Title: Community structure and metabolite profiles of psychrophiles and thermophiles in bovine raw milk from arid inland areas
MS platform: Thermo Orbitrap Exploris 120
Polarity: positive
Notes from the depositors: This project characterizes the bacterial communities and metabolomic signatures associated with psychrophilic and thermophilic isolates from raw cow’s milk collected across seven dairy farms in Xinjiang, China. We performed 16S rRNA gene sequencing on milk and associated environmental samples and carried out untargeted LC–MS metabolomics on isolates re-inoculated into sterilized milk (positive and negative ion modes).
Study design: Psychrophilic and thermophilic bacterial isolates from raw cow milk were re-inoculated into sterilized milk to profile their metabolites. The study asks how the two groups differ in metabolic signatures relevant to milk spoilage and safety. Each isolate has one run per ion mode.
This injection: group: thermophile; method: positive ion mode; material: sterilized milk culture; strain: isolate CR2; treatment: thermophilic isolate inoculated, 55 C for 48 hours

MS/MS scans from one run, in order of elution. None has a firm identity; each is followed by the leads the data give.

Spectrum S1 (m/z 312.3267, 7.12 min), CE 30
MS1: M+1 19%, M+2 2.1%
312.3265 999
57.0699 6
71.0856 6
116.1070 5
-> Likely formula C20H41NO ([M+H]+, ion C20H42NO+). (p = 0.84).
Peak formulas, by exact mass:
- m/z 312.3265 C20H42NO+ precursor
- m/z 116.1070 C6H14NO+ loss of C14H28
- m/z 71.0856 C5H11+
- m/z 57.0699 C4H9+

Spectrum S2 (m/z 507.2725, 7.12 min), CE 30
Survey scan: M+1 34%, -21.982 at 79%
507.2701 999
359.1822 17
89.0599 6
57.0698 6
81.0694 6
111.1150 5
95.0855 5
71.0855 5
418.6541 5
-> Tentative composition C29H40NaO6+. Another ion of the same compound would help confirm this. (p = 0.88).
Peak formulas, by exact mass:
- m/z 507.2701 C29H40NaO6+ precursor
- m/z 95.0855 C7H11+
- m/z 81.0694 C6H9+
- m/z 71.0855 C5H11+
- m/z 57.0698 C4H9+

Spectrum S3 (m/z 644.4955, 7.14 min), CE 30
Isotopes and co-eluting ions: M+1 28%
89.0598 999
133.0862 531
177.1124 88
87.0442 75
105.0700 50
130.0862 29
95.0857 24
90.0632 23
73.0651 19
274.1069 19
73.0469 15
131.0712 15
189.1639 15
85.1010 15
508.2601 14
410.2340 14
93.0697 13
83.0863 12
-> Likely formula C32H66O11 ([M+NH4]+, ion C32H70NO11+). Class: Organooxygen compounds. (p = 0.87).
Structure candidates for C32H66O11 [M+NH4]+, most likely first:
- CCCCCCCCCCCCOCCOCCOCCOCCOCCOCCOCCOCCOCCOCCO: 37%
- CC(C)CC(C)CC(CC(C)C)OCCOCCOCCOCCOCCOCCOCCOCCOCCOCCO: 6%
- CCCCCCCCCCC(C)OCCOCCOCCOCCOCCOCCOCCOCCOCCOCCO (in silico): 4%
- not listed: 53%
Peak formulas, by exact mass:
- m/z 177.1124 C8H17O4+
- m/z 133.0862 C6H13O3+
- m/z 105.0700 C8H9+
- m/z 89.0598 C4H9O2+
- m/z 87.0442 C4H7O2+

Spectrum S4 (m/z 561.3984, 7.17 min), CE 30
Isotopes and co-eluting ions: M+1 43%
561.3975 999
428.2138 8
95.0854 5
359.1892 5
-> The ion is C28H58NaO9+. Another ion of the same compound would help confirm this.

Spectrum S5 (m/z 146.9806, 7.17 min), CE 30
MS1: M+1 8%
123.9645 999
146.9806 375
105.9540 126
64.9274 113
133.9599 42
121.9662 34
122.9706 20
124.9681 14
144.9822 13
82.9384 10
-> Probably not a sample metabolite as such: magnesium adduct ion, MgC2H4N2O2Cl+. (p = 0.69)

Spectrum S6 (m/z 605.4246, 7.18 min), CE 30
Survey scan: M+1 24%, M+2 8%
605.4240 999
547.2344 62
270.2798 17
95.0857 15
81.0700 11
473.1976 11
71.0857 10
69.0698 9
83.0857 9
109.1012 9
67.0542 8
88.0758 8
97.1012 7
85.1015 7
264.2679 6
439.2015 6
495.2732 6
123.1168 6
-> The ion is C30H62NaO10+. Another ion of the same compound would help confirm this.

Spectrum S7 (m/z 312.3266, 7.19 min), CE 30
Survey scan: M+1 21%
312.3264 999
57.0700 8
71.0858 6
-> The ion is C20H42NO+. This scan alone may not settle the call. (p = 0.97).
Peak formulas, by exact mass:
- m/z 312.3264 C20H42NO+ precursor
- m/z 71.0858 C5H11+
- m/z 57.0700 C4H9+

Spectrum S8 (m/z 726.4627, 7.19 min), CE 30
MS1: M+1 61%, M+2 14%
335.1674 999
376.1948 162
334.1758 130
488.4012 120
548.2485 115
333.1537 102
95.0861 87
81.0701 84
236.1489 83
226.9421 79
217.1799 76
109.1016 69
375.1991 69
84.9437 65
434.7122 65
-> Low-mass fragments fit 109.1016 C8H13+, 81.0701 C6H9+. Formula: undetermined. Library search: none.

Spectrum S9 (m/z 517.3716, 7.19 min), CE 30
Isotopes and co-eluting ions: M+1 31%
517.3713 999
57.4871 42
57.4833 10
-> The ion is C26H54NaO8+. Another ion of the same compound would help confirm this.

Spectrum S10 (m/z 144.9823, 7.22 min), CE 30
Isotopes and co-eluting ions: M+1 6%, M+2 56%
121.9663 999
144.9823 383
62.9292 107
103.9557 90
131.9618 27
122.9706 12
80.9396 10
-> Likely inorganic or metal-containing ion. (p = 0.80)

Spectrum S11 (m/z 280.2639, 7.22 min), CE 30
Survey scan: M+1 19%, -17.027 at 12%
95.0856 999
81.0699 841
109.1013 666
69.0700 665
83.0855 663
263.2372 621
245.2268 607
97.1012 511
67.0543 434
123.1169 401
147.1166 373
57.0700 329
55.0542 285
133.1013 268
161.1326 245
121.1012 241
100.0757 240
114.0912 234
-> A weak lead: FA 18:2 amide, C18H33NO, [M+H]+. (p = 0.66).
Peak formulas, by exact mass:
- m/z 263.2372 C18H31O+ loss of NH3
- m/z 245.2268 C18H29+ loss of H2O + NH3
- m/z 147.1166 C11H15+ loss of C7H19NO
- m/z 133.1013 C10H13+ loss of C8H21NO
- m/z 123.1169 C9H15+ loss of C9H19NO
- m/z 121.1012 C9H13+ loss of C9H21NO
- m/z 114.0912 C6H12NO+ loss of C12H22
- m/z 109.1013 C8H13+ loss of C10H21NO
- m/z 100.0757 C5H10NO+ loss of C13H24
- m/z 97.1012 C7H13+ loss of C11H21NO
- m/z 95.0856 C7H11+ loss of C11H23NO
- m/z 83.0855 C6H11+ loss of C12H23NO
- m/z 81.0699 C6H9+ loss of C12H25NO
- m/z 69.0700 C5H9+
- m/z 67.0543 C5H7+
- m/z 57.0700 C4H9+
- m/z 55.0542 C4H7+

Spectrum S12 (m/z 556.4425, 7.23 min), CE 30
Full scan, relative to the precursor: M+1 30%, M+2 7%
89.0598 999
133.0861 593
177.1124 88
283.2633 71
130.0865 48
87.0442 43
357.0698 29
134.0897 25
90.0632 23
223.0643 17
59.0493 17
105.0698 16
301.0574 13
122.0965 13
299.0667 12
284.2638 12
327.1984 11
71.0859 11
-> Likely Octaethylene glycol monododecyl ether, CCCCCCCCCCCCOCCOCCOCCOCCOCCOCCOCCOCCO or a close isomer (C28H58O9, [M+NH4]+). Class: Organooxygen compounds. (p = 0.70).
Structure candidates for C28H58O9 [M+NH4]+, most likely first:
- Octaethylene glycol monododecyl ether, CCCCCCCCCCCCOCCOCCOCCOCCOCCOCCOCCOCCO: 70%
- not listed: 30%
Peak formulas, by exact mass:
- m/z 283.2633 C18H35O2+
- m/z 177.1124 C8H17O4+
- m/z 133.0861 C6H13O3+
- m/z 89.0598 C4H9O2+
- m/z 87.0442 C4H7O2+

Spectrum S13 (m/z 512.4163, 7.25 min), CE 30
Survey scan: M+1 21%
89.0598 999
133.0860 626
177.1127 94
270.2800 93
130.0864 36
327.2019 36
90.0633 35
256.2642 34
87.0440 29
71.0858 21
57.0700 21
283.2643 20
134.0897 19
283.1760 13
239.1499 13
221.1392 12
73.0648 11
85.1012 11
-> Tentatively Dodecylheptaglycol, CCCCCCCCCCCCOCCOCCOCCOCCOCCOCCOCCO or a related isomer (C26H54O8, [M+NH4]+). Class: Organooxygen compounds. (p = 0.67).
Structure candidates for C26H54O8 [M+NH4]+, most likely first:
- Dodecylheptaglycol, CCCCCCCCCCCCOCCOCCOCCOCCOCCOCCOCCO: 67%
- not listed: 33%
Peak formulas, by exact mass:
- m/z 270.2800 C17H36NO+
- m/z 177.1127 C8H17O4+
- m/z 133.0860 C6H13O3+
- m/z 89.0598 C4H9O2+

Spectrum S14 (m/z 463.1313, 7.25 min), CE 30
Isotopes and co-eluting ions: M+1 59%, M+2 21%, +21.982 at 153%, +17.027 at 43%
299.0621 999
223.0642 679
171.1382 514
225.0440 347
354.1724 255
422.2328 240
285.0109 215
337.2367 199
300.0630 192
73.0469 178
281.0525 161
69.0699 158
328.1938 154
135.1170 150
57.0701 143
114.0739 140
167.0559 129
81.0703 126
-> Low-mass fragments fit 171.1382 C10H19O2+, 135.1170 C10H15+, 81.0703 C6H9+, 69.0699 C5H9+, 57.0701 C4H9+. Formula: undetermined. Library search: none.

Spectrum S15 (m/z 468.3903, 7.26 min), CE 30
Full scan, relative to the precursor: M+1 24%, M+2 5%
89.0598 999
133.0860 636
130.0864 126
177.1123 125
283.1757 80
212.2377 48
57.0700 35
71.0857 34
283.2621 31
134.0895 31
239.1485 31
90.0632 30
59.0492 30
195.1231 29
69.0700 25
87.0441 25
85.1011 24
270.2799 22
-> Tentatively Hexaethylene glycol monododecyl ether, CCCCCCCCCCCCOCCOCCOCCOCCOCCOCCO or a related isomer (C24H50O7, [M+NH4]+). Class: Organooxygen compounds. (p = 0.51).
Structure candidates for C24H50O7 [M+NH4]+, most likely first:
- Hexaethylene glycol monododecyl ether, CCCCCCCCCCCCOCCOCCOCCOCCOCCOCCO: 51%
- not listed: 49%
Peak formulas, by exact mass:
- m/z 283.1757 C12H27O7+ loss of C12H27N
- m/z 212.2377 C14H30N+

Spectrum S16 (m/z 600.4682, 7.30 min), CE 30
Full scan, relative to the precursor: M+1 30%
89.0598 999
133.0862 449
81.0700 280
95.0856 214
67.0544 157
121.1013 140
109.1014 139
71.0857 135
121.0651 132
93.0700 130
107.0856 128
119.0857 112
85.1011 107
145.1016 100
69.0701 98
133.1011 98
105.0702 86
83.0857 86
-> Tentatively Polidocanol, CCCCCCCCCCCCOCCOCCOCCOCCOCCOCCOCCOCCOCCO or a related isomer (C30H62O10, [M+NH4]+). (p = 0.52).
Peak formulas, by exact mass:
- m/z 145.1016 C11H13+
- m/z 133.1011 C10H13+
- m/z 133.0862 C6H13O3+
- m/z 121.1013 C9H13+
- m/z 121.0651 C8H9O+
- m/z 119.0857 C9H11+
- m/z 109.1014 C8H13+
- m/z 107.0856 C8H11+
- m/z 105.0702 C8H9+
- m/z 95.0856 C7H11+
- m/z 93.0700 C7H9+
- m/z 89.0598 C4H9O2+
- m/z 85.1011 C6H13+
- m/z 83.0857 C6H11+
- m/z 81.0700 C6H9+
- m/z 71.0857 C5H11+
- m/z 69.0701 C5H9+
- m/z 67.0544 C5H7+

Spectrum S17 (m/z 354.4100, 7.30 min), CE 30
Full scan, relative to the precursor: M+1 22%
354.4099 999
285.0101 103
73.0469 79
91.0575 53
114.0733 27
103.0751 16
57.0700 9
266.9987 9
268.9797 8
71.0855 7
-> Likely siloxane background ion. (p = 0.95)

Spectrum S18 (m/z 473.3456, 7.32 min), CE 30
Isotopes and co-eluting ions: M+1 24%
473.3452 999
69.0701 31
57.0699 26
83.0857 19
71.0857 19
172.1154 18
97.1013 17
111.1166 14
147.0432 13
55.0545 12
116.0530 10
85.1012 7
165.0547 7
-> Tentatively Hexaethylene glycol monododecyl ether, CCCCCCCCCCCCOCCOCCOCCOCCOCCOCCO or a related isomer (C24H50O7, [M+Na]+). Class: Organooxygen compounds. Another ion of the same compound would help confirm this. (p = 0.52).
Peak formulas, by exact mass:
- m/z 473.3452 C24H50NaO7+ precursor
- m/z 111.1166 C8H15+
- m/z 97.1013 C7H13+
- m/z 85.1012 C6H13+
- m/z 83.0857 C6H11+
- m/z 71.0857 C5H11+
- m/z 69.0701 C5H9+
- m/z 57.0699 C4H9+
- m/z 55.0545 C4H7+

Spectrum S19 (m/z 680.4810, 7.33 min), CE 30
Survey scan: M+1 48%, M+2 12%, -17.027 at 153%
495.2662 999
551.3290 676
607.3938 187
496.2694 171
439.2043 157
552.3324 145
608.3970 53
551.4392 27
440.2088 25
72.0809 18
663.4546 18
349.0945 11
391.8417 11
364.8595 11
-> Likely Tris(2,4-di-tert-butylphenyl)phosphate, CC(C)(C)c1ccc(OP(=O)(Oc2ccc(C(C)(C)C)cc2C(C)(C)C)Oc2ccc(C(C)(C)C)cc2C(C)(C)C)c(C(C)(C)C)c1 (C42H63O4P, [M+NH4]+). Class: Organic phosphoric acids and derivatives. (p = 0.78).
Structure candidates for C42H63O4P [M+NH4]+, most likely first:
- Tris(2,4-di-tert-butylphenyl)phosphate, CC(C)(C)c1ccc(OP(=O)(Oc2ccc(C(C)(C)C)cc2C(C)(C)C)Oc2ccc(C(C)(C)C)cc2C(C)(C)C)c(C(C)(C)C)c1: 78%
- not listed: 22%
Peak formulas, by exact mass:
- m/z 551.3290 C34H48O4P+ loss of C8H19N
- m/z 495.2662 C30H40O4P+ loss of C12H27N
- m/z 439.2043 C26H32O4P+

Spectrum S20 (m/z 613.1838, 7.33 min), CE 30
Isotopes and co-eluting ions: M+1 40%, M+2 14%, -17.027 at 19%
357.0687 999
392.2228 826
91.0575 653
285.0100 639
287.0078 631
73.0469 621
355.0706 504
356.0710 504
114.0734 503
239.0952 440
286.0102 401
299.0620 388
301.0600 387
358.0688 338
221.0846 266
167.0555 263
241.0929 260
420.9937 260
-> Formula: undetermined. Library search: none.

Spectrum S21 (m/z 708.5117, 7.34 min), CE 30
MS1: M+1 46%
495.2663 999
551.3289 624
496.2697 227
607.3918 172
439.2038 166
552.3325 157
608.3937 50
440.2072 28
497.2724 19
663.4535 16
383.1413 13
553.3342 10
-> Formula candidates: C44H71NO4P+ 0.18. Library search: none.

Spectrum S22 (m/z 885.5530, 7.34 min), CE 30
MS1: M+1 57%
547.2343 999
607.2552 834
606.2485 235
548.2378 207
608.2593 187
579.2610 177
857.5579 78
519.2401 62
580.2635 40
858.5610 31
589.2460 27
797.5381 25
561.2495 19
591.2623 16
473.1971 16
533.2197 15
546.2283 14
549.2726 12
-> Likely formula C55H72N4O6 ([M+H]+, ion C55H73N4O6+). Class: Tetrapyrroles and derivatives. (p = 0.89).
Structure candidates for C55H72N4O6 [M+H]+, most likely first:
- C=CC1=C(C)C2=NC1=CC1=NC(=C(CC)C1=CO)C=c1[nH]c3c(c1C)C(=O)C(C(=O)OC)C=3C1=NC(=C2)C(C)C1CCC(=O)OCC=C(C)CCCC(C)CCCC(C)CCCC(C)C: 30%
- C=CC1=C(C)C2=NC1=CC1=NC(=CC3=NC4=C(C5=NC(=C2)C(C)C5CCC(=O)OCC=C(C)CCCC(C)CCCC(C)CCCC(C)C)C(O)(C(=O)OC)C(=O)C4=C3C)C(CC)=C1C: 7%
- C=CC1=C2C=C3N=C(C=c4[nH]c5c(c4C)C(=O)C(C(=O)OC)C=5C4=NC(=CC(=N2)C1=CO)C(C)C4CCC(=O)OCC=C(C)CCCC(C)CCCC(C)CCCC(C)C)C(CC)=C3C: 4%
- not listed: 59%
Peak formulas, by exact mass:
- m/z 857.5579 C54H73N4O5+ loss of CO
- m/z 607.2552 C35H35N4O6+
- m/z 606.2485 C35H34N4O6+•
- m/z 579.2610 C34H35N4O5+
- m/z 547.2343 C33H31N4O4+
- m/z 519.2401 C32H31N4O3+

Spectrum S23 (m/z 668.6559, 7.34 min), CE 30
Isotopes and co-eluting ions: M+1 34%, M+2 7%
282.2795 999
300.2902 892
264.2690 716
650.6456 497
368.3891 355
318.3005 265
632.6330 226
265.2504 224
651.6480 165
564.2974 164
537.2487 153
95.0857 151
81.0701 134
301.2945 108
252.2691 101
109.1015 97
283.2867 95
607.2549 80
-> A weak lead: Cer 42:0;O3, C42H85NO4, [M+H]+. (p = 0.68).
Peak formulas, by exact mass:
- m/z 650.6456 C42H84NO3+ loss of H2O
- m/z 632.6330 C42H82NO2+ loss of 2 H2O
- m/z 368.3891 C24H50NO+
- m/z 318.3005 C18H40NO3+
- m/z 300.2902 C18H38NO2+
- m/z 282.2795 C18H36NO+
- m/z 264.2690 C18H34N+
- m/z 252.2691 C17H34N+
- m/z 109.1015 C8H13+
- m/z 95.0857 C7H11+
- m/z 81.0701 C6H9+

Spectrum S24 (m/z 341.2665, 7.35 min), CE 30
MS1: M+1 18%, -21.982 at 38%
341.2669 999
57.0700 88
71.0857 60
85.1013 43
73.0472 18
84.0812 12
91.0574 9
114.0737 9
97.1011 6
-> Low-mass fragments fit 97.1011 C7H13+, 85.1013 C6H13+, 84.0812 C5H10N+, 71.0857 C5H11+, 57.0700 C4H9+. Formula: undetermined. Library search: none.

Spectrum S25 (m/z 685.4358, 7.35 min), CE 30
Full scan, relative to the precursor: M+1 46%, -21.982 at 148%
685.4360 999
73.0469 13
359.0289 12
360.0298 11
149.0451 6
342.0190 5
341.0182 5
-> Likely siloxane background ion. This scan alone may not settle the call. (p = 0.93)
